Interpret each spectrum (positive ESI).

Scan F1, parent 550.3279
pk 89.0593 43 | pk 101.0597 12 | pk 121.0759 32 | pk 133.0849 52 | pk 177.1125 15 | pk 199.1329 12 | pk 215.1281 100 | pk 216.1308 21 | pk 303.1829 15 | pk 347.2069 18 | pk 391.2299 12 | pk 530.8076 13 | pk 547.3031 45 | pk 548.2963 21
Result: Small ions: 121.0759 C7H9N2+, 101.0597 C5H9O2+, 89.0593 C4H9O2+. Possible markers: 89.0593 (polyethylene glycol unit). Observed at 4.0 min.

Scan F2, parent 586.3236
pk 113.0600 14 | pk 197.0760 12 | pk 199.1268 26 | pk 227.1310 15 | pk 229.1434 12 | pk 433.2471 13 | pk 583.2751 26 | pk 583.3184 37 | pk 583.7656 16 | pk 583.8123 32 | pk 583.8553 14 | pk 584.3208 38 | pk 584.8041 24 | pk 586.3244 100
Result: Small ions: 113.0600 C6H9O2+. Observed at 4.2 min.

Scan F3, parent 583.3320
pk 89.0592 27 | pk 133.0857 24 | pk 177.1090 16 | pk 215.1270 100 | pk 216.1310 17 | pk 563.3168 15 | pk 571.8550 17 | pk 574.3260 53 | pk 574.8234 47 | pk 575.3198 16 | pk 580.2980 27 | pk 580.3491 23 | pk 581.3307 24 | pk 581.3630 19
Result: Small ions: 133.0857 C6H13O3+, 89.0592 C4H9O2+. Possible markers: 133.0857 (polyethylene glycol unit), 89.0592 (polyethylene glycol unit). Observed at 4.0 min.

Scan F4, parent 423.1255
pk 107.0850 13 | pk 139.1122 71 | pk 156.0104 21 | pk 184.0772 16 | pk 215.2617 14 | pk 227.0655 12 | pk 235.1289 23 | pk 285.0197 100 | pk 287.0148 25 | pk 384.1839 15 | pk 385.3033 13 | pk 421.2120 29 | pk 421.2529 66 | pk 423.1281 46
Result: Small ions: 139.1122 C9H15O+, 107.0850 C8H11+. Observed at 4.2 min.

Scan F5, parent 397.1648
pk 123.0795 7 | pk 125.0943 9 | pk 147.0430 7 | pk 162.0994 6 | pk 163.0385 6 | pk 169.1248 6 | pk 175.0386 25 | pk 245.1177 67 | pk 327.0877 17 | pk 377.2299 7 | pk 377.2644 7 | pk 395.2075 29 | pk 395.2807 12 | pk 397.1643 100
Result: Tentative composition C23H25O6+. Observed at 4.1 min.
Peaks:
  123.0795: C8H11O+
  147.0430: C9H7O2+
  163.0385: C9H7O3+
  175.0386: C10H7O3+
  245.1177: C15H17O3+
  397.1643: precursor

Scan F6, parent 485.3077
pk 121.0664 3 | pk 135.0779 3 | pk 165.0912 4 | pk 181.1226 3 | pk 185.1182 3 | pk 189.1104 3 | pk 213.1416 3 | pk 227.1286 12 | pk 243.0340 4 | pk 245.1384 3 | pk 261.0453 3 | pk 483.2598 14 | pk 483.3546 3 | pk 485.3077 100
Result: Small ions: 165.0912 C10H13O2+. Observed at 4.2 min.

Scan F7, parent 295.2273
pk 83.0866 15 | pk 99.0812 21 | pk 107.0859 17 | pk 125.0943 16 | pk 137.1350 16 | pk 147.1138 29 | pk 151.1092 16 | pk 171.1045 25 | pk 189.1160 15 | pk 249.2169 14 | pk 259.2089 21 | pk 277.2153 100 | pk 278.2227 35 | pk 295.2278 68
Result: The ion is C18H31O3+. Observed at 4.0 min.

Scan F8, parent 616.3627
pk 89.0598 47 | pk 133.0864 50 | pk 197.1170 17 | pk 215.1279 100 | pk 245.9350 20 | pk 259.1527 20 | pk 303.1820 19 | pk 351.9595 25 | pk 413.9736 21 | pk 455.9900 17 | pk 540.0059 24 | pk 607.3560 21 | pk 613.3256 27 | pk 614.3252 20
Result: Small ions: 133.0864 C6H13O3+, 89.0598 C4H9O2+. Possible markers: 133.0864 (polyethylene glycol unit), 89.0598 (polyethylene glycol unit). Observed at 4.0 min.

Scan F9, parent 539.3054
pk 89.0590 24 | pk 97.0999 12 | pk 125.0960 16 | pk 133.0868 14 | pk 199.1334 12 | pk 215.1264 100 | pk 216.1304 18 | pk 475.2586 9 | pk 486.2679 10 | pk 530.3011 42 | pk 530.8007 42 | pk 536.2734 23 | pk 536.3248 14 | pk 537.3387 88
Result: Small ions: 125.0960 C8H13O+, 89.0590 C4H9O2+. Possible markers: 89.0590 (polyethylene glycol unit). Observed at 3.9 min.

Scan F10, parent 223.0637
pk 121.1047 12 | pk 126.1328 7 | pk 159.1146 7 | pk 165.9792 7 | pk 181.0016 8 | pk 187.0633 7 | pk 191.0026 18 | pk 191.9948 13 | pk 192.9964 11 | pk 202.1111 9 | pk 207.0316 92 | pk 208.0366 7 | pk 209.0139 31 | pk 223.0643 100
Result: Reads as siloxane background ion. A better scan would help confirm this. Observed at 4.2 min.

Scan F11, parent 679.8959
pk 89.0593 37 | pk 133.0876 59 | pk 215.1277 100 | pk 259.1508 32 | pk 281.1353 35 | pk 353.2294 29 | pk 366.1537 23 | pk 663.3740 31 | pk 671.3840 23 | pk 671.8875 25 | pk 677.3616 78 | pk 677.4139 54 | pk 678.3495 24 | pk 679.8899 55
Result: Small ions: 89.0593 C4H9O2+. Possible markers: 89.0593 (polyethylene glycol unit). Observed at 4.1 min.

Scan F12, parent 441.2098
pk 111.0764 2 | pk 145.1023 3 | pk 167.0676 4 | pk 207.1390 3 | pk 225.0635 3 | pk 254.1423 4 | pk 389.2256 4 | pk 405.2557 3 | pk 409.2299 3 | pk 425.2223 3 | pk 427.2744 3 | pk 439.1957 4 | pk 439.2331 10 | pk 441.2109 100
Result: The ion is C20H34NaO9+. This ion alone may not settle the call. Observed at 4.0 min.

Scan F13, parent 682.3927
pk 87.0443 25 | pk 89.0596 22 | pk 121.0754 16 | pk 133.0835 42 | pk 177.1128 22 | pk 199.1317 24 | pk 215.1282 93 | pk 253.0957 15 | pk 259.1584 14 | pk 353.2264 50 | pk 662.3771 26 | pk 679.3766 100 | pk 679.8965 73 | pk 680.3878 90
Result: Small ions: 121.0754 C7H9N2+, 89.0596 C4H9O2+, 87.0443 C4H7O2+. Possible markers: 89.0596 (polyethylene glycol unit). Observed at 4.1 min.

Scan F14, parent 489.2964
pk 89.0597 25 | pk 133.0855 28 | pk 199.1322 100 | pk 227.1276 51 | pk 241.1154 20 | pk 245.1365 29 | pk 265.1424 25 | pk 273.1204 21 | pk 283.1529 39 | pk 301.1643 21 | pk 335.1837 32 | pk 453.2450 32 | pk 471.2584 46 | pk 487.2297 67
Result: Small ions: 89.0597 C4H9O2+. Possible markers: 89.0597 (polyethylene glycol unit). Observed at 4.1 min.

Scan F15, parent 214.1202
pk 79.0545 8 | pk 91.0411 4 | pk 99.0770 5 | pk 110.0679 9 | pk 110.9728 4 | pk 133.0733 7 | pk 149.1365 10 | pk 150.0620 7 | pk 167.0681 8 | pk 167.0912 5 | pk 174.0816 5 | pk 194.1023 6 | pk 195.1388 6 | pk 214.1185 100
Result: Small ions: 79.0545 C6H7+. Observed at 4.0 min.

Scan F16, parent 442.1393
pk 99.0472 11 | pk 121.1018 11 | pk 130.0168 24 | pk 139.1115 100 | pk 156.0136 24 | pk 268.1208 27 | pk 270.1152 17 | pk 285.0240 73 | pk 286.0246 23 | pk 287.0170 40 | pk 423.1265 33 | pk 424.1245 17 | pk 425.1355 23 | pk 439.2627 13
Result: Small ions: 139.1115 C9H15O+, 121.1018 C9H13+. Observed at 4.2 min.

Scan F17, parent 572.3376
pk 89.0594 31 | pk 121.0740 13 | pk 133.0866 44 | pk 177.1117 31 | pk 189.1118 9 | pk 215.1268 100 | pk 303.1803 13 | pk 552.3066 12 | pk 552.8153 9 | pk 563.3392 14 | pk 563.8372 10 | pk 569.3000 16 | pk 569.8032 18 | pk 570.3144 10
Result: [M+H]+ of C24H49N3O12; best candidate, uncertain: [N-]=[N+]=NCCOCCOCCOCCOCCOCCOCCOCCOCCOCCOCCOCCO. A better scan would help confirm this. Observed at 4.0 min.
Candidates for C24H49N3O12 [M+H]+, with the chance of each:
  [N-]=[N+]=NCCOCCOCCOCCOCCOCCOCCOCCOCCOCCOCCOCCO 0.68
  other 0.32
Peaks:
  89.0594: C4H9O2+
  133.0866: C6H13O3+
  177.1117: C8H17O4+
  189.1118: C9H17O4+
  215.1268: C11H19O4+
  303.1803: C15H27O6+

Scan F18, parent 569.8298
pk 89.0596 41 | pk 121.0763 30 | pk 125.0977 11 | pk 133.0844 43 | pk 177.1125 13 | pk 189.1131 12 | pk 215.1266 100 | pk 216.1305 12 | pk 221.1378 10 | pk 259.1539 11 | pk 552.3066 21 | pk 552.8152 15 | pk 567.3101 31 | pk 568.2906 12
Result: Small ions: 121.0763 C7H9N2+, 89.0596 C4H9O2+. Possible markers: 89.0596 (polyethylene glycol unit). Observed at 4.0 min.

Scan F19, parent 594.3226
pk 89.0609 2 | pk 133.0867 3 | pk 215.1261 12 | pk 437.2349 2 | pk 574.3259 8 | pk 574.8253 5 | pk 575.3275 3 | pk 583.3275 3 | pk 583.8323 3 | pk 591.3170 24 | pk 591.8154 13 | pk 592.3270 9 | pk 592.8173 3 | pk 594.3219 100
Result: Tentative composition C24H49N3NaO12+. This ion alone may not settle the call. Observed at 4.0 min.

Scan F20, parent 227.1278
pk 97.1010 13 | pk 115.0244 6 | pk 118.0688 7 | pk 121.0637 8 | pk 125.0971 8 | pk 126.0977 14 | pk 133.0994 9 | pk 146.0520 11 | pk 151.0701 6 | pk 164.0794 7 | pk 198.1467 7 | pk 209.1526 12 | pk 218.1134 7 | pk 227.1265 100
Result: Tentative composition C12H19O4+. A better scan would help confirm this. Observed at 4.2 min.

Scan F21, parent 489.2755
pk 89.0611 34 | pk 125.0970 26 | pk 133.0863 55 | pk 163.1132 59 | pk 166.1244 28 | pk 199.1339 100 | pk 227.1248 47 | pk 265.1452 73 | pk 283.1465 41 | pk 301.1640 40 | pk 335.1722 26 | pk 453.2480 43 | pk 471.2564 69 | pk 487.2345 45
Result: Small ions: 133.0863 C6H13O3+. Possible markers: 133.0863 (polyethylene glycol unit). Observed at 4.1 min.

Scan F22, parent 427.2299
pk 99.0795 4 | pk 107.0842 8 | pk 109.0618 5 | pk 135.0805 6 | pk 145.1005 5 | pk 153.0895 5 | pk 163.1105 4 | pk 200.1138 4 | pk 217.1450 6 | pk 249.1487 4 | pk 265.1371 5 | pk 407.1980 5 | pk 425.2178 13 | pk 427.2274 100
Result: Tentative composition C20H36NaO8+. A better scan would help confirm this. Observed at 4.0 min.

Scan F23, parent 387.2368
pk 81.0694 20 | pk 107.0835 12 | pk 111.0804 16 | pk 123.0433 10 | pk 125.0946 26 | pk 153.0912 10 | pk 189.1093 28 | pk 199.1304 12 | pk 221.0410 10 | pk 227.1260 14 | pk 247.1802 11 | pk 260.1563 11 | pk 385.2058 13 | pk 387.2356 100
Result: Tentative composition C20H35O7+. A better scan would help confirm this. Observed at 4.0 min.

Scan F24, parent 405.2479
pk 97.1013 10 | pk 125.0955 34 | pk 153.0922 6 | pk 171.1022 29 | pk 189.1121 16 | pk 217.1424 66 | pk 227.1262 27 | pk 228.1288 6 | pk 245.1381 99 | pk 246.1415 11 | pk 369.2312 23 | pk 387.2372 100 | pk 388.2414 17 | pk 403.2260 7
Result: Tentative composition C20H37O8+. Observed at 4.0 min.
Peaks:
  97.1013: C7H13+
  125.0955: C8H13O+
  171.1022: C9H15O3+
  189.1121: C9H17O4+
  217.1424: C11H21O4+
  245.1381: C12H21O5+
  387.2372: C20H35O7+ loss of H2O

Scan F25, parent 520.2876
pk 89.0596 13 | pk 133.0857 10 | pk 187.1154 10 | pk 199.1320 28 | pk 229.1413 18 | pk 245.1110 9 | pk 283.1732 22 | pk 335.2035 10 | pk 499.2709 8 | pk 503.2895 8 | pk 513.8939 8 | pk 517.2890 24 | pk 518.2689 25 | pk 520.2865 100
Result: Small ions: 133.0857 C6H13O3+, 89.0596 C4H9O2+. Possible markers: 133.0857 (polyethylene glycol unit), 89.0596 (polyethylene glycol unit). Observed at 4.1 min.

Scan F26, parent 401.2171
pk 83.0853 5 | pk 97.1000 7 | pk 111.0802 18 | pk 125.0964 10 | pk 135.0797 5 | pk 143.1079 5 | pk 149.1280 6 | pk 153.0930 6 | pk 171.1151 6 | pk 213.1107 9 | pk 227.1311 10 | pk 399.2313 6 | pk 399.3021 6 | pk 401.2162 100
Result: Tentative composition C20H33O8+. Observed at 4.0 min.

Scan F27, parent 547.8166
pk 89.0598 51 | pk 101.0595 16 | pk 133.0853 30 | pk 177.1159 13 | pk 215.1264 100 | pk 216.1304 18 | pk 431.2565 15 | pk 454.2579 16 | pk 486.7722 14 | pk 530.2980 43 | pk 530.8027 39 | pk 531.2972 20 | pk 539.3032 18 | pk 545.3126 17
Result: Small ions: 101.0595 C5H9O2+, 89.0598 C4H9O2+. Possible markers: 89.0598 (polyethylene glycol unit). Observed at 3.9 min.

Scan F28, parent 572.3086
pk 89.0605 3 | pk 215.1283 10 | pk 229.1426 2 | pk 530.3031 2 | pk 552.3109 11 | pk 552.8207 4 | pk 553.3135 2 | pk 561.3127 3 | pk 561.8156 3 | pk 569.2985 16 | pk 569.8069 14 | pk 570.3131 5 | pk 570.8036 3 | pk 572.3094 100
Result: No annotation. Observed at 3.9 min.

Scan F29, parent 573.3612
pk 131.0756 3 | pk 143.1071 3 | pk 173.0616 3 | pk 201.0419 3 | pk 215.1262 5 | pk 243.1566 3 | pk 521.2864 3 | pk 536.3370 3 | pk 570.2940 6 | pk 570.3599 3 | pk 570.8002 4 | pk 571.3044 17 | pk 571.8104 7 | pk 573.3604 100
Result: Small ions: 143.1071 C8H15O2+. Observed at 4.2 min.
